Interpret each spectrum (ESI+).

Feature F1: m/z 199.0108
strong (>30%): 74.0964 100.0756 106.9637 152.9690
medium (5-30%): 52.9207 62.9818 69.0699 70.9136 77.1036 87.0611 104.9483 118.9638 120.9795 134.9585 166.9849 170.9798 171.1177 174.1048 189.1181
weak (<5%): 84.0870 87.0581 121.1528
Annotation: Likely inorganic or metal-containing ion. (p = 0.80). RT = 20.4 min

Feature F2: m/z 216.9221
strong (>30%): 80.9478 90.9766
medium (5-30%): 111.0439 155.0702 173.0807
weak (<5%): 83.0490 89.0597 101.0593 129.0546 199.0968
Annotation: Likely salt cluster ion: C2H2O4ClNa4+. (p = 0.97). RT = 20.4 min

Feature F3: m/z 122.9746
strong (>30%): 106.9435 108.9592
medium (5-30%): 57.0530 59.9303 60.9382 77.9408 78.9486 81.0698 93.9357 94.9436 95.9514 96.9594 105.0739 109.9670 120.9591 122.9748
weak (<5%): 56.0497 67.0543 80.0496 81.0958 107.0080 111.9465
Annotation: Likely inorganic or metal-containing ion. (p = 0.80). RT = 20.4 min

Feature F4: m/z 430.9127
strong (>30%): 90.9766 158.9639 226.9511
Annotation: Likely inorganic or metal-containing ion. (p = 0.80). RT = 20.8 min

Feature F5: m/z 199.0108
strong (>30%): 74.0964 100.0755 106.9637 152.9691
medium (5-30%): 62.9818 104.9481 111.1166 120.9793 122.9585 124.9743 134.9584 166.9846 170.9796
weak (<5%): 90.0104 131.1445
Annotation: Likely inorganic or metal-containing ion. (p = 0.80). RT = 20.7 min

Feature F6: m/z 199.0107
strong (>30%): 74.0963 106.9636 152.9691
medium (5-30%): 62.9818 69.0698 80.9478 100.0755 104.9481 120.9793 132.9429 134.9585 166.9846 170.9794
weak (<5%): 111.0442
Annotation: Likely inorganic or metal-containing ion. (p = 0.80). RT = 20.6 min

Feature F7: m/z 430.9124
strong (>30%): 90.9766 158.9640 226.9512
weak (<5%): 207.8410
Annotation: Likely inorganic or metal-containing ion. (p = 0.80). RT = 20.6 min

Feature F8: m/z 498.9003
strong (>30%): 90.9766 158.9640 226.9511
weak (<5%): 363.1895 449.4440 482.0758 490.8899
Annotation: Likely salt cluster ion: C7H3O10F6Na6+. (p = 0.96). RT = 20.7 min

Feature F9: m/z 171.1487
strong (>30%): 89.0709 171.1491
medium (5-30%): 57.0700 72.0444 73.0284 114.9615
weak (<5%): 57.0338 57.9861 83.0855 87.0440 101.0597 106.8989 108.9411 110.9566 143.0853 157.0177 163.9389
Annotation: [M+H]+ of C9H18N2O; a weak lead is 3-Cyclohexyl-1,1-dimethylurea, CN(C)C(=O)NC1CCCCC1 or something close to it. This scan alone may not settle the call. (p = 0.53). RT = 20.6 min.
Chance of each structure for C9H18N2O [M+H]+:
  3-Cyclohexyl-1,1-dimethylurea, CN(C)C(=O)NC1CCCCC1: 0.28
  something else: 0.72
Peaks:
  57.0338: C3H5O+
  57.0700: C4H9+
  72.0444: C3H6NO+
  83.0855: C6H11+
  89.0709: C3H9N2O+
  171.1491: C9H19N2O+ precursor

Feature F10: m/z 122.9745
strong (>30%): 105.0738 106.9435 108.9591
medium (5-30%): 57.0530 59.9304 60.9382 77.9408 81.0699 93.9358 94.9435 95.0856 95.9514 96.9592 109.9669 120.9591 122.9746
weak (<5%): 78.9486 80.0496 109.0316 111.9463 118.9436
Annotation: Likely inorganic or metal-containing ion. (p = 0.80). RT = 20.5 min

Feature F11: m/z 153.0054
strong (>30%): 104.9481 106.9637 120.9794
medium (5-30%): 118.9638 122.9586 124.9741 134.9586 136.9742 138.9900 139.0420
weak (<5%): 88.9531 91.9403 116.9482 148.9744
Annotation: Likely inorganic or metal-containing ion. (p = 0.80). RT = 20.7 min

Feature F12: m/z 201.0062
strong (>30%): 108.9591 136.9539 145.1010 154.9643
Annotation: Likely inorganic or metal-containing ion. (p = 0.80). RT = 20.7 min

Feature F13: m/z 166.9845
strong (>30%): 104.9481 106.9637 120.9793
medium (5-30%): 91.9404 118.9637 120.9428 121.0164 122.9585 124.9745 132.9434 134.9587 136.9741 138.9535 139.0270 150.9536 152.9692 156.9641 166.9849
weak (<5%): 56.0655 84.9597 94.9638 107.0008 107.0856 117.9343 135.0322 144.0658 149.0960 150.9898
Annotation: Likely inorganic or metal-containing ion. (p = 0.80). RT = 20.5 min

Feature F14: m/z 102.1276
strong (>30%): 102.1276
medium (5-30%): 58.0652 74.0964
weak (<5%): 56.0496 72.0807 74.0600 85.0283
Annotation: [M+H]+ of C6H15N, probably Triethylamine, CCN(CC)CC. Class: Organonitrogen compounds. (p = 0.76). RT = 20.6 min.
Chance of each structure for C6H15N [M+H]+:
  Triethylamine, CCN(CC)CC: 0.76
  something else: 0.24
Peaks:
  58.0652: C3H8N+
  72.0807: C4H10N+
  74.0964: C4H12N+
  102.1276: C6H16N+ precursor

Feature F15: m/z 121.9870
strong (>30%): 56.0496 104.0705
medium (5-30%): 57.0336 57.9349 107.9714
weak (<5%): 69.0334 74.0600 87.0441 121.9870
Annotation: Likely inorganic or metal-containing ion. This scan alone may not settle the call. (p = 0.77). RT = 20.6 min

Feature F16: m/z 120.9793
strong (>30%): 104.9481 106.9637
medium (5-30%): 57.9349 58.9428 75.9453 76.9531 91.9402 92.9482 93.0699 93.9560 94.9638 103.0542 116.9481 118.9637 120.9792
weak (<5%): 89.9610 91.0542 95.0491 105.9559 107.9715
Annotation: Likely inorganic or metal-containing ion. (p = 0.80). RT = 20.7 min

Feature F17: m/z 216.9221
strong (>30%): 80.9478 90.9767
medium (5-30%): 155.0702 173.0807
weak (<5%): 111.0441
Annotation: Likely salt cluster ion: C2H2O4ClNa4+. (p = 0.97). RT = 20.8 min

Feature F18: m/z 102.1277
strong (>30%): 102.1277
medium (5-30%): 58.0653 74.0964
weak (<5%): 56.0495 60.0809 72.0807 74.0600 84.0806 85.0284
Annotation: [M+H]+ of C6H15N, probably Triethylamine, CCN(CC)CC. Class: Organonitrogen compounds. (p = 0.75). RT = 20.4 min.
Chance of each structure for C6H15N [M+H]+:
  Triethylamine, CCN(CC)CC: 0.75
  something else: 0.25
Peaks:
  58.0653: C3H8N+
  60.0809: C3H10N+
  72.0807: C4H10N+
  74.0964: C4H12N+
  102.1277: C6H16N+ precursor

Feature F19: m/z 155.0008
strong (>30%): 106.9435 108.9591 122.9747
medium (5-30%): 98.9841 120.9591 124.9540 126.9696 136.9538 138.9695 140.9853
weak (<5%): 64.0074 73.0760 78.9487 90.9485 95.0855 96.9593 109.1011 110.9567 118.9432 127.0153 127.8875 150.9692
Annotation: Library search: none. Formula: undetermined. Precursor loses CH4O to 122.9747, C2H6O to 108.9591. RT = 20.7 min

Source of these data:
Instrument: Q Exactive HF
Preparation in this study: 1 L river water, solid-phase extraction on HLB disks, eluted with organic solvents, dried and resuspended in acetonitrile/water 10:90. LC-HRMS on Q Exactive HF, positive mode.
Setting: river, Luxembourg monitoring
Extract: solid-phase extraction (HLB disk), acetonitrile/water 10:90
Method: LC-HRMS Q Exactive HF, positive mode
Material: river surface water
Title: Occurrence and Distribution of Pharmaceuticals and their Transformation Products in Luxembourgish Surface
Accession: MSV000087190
